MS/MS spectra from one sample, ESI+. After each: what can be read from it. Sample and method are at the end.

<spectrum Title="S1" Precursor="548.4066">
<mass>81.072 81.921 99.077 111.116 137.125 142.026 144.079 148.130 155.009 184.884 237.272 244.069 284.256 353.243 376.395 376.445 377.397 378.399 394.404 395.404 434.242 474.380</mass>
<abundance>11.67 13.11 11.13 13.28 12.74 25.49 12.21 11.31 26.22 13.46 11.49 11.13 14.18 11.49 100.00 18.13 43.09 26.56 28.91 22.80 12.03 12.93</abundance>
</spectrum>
Tentative composition C29H59NO6P+. This scan alone may not settle the call. tR 9.2 min.

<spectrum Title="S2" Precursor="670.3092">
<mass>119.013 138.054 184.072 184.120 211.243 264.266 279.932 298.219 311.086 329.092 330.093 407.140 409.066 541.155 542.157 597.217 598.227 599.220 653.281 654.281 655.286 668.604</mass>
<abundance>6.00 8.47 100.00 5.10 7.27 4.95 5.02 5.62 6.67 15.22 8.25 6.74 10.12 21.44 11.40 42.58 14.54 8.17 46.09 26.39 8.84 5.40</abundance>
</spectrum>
Losses from the precursor: NH3 to 653.281. Candidate ion formulas, none certain: C36H45N3NaO8+ 0.24. tR 9.2 min.

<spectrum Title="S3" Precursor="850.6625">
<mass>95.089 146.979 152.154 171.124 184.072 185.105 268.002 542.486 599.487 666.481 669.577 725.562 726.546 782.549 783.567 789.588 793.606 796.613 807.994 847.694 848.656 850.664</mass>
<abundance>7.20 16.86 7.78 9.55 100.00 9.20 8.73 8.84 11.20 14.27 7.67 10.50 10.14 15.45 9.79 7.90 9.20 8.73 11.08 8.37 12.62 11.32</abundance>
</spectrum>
Tentative composition C50H93NO7P+. This scan alone may not settle the call. tR 9.4 min.

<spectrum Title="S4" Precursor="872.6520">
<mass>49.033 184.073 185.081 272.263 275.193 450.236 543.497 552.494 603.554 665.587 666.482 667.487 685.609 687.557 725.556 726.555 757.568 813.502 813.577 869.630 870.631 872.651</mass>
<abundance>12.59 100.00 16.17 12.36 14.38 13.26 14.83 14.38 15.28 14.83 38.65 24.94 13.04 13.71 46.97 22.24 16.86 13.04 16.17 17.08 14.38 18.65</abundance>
<annotation>"" "" "C9H13O4+" "" "" "" "" "" "" "" "" "" "" "" "" "C43H78NNaO4P+" "" "" "C47H83NaO7P+ loss of C3H9N" "" "" "C50H92NNaO7P+ (precursor)"</annotation>
</spectrum>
Tentative composition C50H92NNaO7P+. Another ion of the same compound would help confirm this. Confidence 0.66. tR 9.4 min.

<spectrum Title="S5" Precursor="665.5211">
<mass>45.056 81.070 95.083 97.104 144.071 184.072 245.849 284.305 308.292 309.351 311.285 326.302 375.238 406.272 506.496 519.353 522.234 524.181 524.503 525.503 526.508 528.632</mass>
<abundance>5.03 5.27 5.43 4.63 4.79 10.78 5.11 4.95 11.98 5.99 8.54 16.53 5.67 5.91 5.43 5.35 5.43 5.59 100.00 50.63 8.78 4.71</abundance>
<annotation>"" "C6H9+" "" "" "" "" "" "" "" "C22H45+" "" "" "" "C20H41NO5P+" "C33H64NO2+" "" "" "" "C33H66NO3+" "" "" ""</annotation>
</spectrum>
Tentative composition C35H74N2O7P+. Confidence 0.63. tR 9.5 min.

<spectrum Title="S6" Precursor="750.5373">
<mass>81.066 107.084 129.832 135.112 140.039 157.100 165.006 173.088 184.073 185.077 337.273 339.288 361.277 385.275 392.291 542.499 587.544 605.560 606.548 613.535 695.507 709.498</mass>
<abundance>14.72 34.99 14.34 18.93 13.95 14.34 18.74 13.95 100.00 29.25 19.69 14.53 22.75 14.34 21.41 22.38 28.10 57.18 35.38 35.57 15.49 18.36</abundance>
<annotation>"" "" "" "" "" "" "" "" "" "" "C21H37O3+" "C21H39O3+" "C26H35N+•" "C25H37O3+" "C20H43NO4P+" "" "" "" "C38H72NO4+" "" "" ""</annotation>
</spectrum>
Tentative composition C43H77NO7P+. This scan alone may not settle the call. Confidence 0.52. tR 9.5 min.

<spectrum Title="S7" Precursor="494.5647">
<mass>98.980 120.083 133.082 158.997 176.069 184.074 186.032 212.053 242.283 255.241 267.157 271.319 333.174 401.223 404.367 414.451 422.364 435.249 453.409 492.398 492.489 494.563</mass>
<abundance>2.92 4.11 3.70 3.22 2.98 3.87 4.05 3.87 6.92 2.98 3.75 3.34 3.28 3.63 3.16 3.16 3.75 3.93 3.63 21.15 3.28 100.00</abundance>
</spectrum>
Tentative composition C34H72N+. tR 9.5 min.

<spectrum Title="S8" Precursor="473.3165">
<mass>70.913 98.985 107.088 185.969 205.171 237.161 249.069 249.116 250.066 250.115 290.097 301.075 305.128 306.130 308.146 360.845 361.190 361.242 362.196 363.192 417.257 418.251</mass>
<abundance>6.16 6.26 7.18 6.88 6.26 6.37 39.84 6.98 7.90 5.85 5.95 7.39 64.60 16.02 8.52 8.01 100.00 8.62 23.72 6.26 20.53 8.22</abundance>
<annotation>"" "" "" "" "" "C11H26O3P+" "" "" "" "" "" "" "C17H22O3P+" "" "" "" "C21H30O3P+" "" "" "" "C25H38O3P+ loss of C4H8" ""</annotation>
</spectrum>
C29H46O3P+; most likely C29H45O3P as [M+H]+. No structure assigned. Confidence 0.87. tR 9.7 min.
Candidates for C29H45O3P [M+H]+, with the chance of each: CC(C)(C)c1ccc(OP(C)(=O)Oc2ccc(C(C)(C)C)cc2C(C)(C)C)c(C(C)(C)C)c1: 0.25 | bis(2,4-ditert-butylphenyl) methyl phosphite, COP(Oc1ccc(C(C)(C)C)cc1C(C)(C)C)Oc1ccc(C(C)(C)C)cc1C(C)(C)C: 0.14 | Cc1cc(C(C)(C)C)c(OP(O)Oc2ccc(C(C)(C)C)cc2C(C)(C)C)c(C(C)(C)C)c1: 0.11 | other: 0.50

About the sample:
Organism: Homo sapiens
MS platform: maXis
Material: sputum
Method: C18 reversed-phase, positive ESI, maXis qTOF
Study: Cross Sectional CF Sputum Samples
